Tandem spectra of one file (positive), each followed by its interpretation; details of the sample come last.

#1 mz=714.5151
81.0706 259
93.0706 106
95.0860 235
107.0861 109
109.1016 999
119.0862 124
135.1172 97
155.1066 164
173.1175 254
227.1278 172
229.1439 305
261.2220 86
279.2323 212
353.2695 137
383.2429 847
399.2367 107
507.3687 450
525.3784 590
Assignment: Tentative composition C39H72NO10+. RT = 11.1 min.
Peaks:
- 525.3784 C30H53O7+ (loss of C9H19NO3)
- 507.3687 C30H51O6+
- 383.2429 C21H35O6+
- 353.2695 C21H37O4+
- 279.2323 C18H31O2+
- 261.2220 C18H29O+
- 229.1439 C12H21O4+
- 227.1278 C12H19O4+
- 173.1175 C9H17O3+
- 155.1066 C9H15O2+
- 135.1172 C10H15+
- 119.0862 C9H11+
- 109.1016 C8H13+
- 107.0861 C8H11+
- 95.0860 C7H11+
- 93.0706 C7H9+
- 81.0706 C6H9+

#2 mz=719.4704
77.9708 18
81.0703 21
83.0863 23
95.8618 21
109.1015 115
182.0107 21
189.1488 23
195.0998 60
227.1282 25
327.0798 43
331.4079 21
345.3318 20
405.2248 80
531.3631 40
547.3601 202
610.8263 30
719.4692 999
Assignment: Tentative composition C39H68NaO10+. RT = 11.1 min.
Peaks:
- 719.4692 C39H68NaO10+ (precursor)
- 547.3601 C30H52NaO7+ (loss of C9H16O3)
- 405.2248 C21H34NaO6+
- 227.1282 C12H19O4+
- 195.0998 C9H16NaO3+
- 189.1488 C10H21O3+
- 109.1015 C8H13+
- 83.0863 C6H11+
- 81.0703 C6H9+

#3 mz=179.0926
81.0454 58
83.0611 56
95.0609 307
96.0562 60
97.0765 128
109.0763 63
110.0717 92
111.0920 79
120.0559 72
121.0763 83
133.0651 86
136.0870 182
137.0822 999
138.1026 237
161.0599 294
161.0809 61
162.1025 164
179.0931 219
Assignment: Likely formula C8H10N4O ([M+H]+, ion C8H11N4O+). Estimated probability 0.80. RT = 11.2 min.
Peaks:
- 179.0931 C8H11N4O+ (precursor)
- 137.0822 C6H9N4+ (loss of C2H2O)
- 136.0870 C7H10N3+ (loss of HNCO)
- 121.0763 C7H9N2+ (loss of CH2N2O)
- 120.0559 C6H6N3+ (loss of C2H5NO)
- 111.0920 C6H11N2+ (loss of C2N2O)
- 110.0717 C5H8N3+ (loss of C3H3NO)
- 109.0763 C6H9N2+ (loss of C2H2N2O)
- 97.0765 C5H9N2+ (loss of C3H2N2O)
- 96.0562 C4H6N3+ (loss of C4H5NO)
- 95.0609 C5H7N2+ (loss of C3H4N2O)
- 83.0611 C4H7N2+ (loss of C4H4N2O)
- 81.0454 C4H5N2+ (loss of C4H6N2O)

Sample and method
MS platform: Q Exactive
Preparation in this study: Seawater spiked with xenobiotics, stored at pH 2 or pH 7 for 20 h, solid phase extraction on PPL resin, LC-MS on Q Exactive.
Material: 25 xenobiotic standards
Run type: standard
Title: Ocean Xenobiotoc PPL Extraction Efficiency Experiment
